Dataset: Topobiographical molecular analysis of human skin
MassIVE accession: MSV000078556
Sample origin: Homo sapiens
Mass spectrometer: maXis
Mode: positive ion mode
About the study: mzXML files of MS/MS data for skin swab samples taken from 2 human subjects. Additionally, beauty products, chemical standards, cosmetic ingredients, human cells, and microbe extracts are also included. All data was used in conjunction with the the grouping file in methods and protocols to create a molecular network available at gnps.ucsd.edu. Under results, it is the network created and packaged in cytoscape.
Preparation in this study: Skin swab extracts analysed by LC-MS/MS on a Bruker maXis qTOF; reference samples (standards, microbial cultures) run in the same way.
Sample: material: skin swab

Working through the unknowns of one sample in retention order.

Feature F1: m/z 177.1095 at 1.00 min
dominant (>60%) at m/z 141.0900 [C8H13O2+].
major (25-60%) at m/z 97.0632 [C6H9O+].
minor (5-25%) at m/z 95.0839 [C7H11+] 96.0910 123.0793 [C8H11O+] 142.0948 177.1104 [C8H17O4+ (precursor)].
trace (<5%) at m/z 87.0251 98.0615 106.9854 114.9743 115.0063 119.0865 128.9481 135.0395 147.0383.
Result: C8H17O4+; most likely C8H16O4 as [M+H]+. No structure assigned. Confidence 0.86.

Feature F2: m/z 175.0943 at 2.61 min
dominant (>60%) at m/z 157.0860 [C8H13O3+].
major (25-60%) at m/z 111.0790 [C7H11O+] 139.0749 [C8H11O2+] 175.0958 [C8H15O4+ (precursor)].
minor (5-25%) at m/z 105.0367 108.9707 112.0829 122.0225 125.0120 129.0911 [C7H13O2+] 133.0141 133.0967 137.0617 138.8622 140.0786 143.0542 146.0348 162.0576.
Result: [M+H]+ of C8H14O4; best candidate, uncertain: Suberic acid, O=C(O)CCCCCCC(=O)O. A better scan would help confirm this. Confidence 0.53.
Possible structures for C8H14O4 [M+H]+ (probability): 53% Suberic acid, O=C(O)CCCCCCC(=O)O; 47% none of these

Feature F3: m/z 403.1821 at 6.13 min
dominant (>60%) at m/z 163.0749 [C10H11O2+].
major (25-60%) at m/z 105.0332 [C7H5O+].
minor (5-25%) at m/z 164.0774 365.1353.
trace (<5%) at m/z 106.0362.
Result: Tentative composition C21H27N2O6+. Confidence 0.73.

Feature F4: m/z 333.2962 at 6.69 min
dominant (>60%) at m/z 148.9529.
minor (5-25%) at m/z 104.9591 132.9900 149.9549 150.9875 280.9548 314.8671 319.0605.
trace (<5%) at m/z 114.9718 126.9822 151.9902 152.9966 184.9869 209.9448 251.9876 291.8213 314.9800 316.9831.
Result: Tentative composition C19H41O4+. A better scan would help confirm this. Much of the strong signal is not assigned to this ion.

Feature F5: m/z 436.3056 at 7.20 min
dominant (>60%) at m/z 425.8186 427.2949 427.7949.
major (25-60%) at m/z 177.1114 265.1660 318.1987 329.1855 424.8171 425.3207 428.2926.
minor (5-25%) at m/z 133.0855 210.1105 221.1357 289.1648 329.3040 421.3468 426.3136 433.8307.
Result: Tentative composition C23H43NNaO5+. This ion alone may not settle the call. Much of the strong signal is not assigned to this ion.
